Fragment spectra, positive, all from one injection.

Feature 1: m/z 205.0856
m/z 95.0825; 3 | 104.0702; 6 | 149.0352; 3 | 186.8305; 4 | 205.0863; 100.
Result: Tentative composition C12H13O3+. A better scan would help confirm this. Eluted at 14.9 min.

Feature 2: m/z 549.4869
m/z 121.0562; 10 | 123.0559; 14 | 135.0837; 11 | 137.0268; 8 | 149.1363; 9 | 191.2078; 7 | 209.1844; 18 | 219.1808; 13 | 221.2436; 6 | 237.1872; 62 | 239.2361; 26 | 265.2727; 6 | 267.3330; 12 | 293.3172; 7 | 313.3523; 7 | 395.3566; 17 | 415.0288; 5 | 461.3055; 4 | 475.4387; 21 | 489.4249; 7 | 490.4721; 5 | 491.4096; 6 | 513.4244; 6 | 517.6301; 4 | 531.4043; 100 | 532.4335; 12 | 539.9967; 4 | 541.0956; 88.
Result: Ion formula C35H65O4+; adduct and structure open. A better scan would help confirm this. Much of the strong signal is not assigned to this ion. Eluted at 14.8 min.

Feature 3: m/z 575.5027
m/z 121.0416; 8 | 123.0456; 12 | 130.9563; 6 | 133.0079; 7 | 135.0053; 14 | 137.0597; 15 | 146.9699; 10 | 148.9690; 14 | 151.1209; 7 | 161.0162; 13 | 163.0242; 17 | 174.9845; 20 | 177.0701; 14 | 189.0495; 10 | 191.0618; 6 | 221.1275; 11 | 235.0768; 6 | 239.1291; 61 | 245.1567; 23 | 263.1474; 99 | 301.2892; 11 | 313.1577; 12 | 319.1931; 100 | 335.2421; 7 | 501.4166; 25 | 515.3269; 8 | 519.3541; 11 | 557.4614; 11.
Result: Ion formula C37H67O4+; adduct and structure open. A better scan would help confirm this. Much of the strong signal is not assigned to this ion. Eluted at 15.0 min.

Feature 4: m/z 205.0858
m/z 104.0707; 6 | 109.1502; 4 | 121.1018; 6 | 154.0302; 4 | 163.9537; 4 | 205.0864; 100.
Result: Tentative composition C12H13O3+. A better scan would help confirm this. Eluted at 14.7 min.

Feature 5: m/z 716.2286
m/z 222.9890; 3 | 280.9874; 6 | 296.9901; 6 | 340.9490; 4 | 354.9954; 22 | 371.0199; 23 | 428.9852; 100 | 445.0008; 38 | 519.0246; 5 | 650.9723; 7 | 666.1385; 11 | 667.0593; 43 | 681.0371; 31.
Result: Likely siloxane background ion. A better scan would help confirm this. Confidence 0.93. Eluted at 15.0 min.

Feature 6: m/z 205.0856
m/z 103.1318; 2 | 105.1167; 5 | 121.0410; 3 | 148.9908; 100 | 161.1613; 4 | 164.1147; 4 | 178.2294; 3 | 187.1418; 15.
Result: Tentative composition C12H13O3+. A better scan would help confirm this. Much of the strong signal is not assigned to this ion. Eluted at 14.9 min.

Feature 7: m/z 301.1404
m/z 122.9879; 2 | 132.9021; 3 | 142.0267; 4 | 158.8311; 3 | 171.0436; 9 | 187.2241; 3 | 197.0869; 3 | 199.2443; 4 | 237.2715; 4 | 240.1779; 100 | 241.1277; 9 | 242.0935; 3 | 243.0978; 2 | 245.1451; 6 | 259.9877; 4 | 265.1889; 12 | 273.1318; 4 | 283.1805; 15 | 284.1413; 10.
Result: Tentative composition C16H22NaO4+. A better scan would help confirm this. Eluted at 14.7 min.

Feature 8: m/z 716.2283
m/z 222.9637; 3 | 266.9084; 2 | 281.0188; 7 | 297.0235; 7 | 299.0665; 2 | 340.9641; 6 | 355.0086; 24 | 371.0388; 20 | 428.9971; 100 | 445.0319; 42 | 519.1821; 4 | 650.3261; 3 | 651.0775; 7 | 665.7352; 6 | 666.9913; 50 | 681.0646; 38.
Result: Likely siloxane background ion. A better scan would help confirm this. Confidence 0.93. Eluted at 15.1 min.

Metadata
Organism or sample type: Homo sapiens
Acquired on: LTQ Velos ETD
Study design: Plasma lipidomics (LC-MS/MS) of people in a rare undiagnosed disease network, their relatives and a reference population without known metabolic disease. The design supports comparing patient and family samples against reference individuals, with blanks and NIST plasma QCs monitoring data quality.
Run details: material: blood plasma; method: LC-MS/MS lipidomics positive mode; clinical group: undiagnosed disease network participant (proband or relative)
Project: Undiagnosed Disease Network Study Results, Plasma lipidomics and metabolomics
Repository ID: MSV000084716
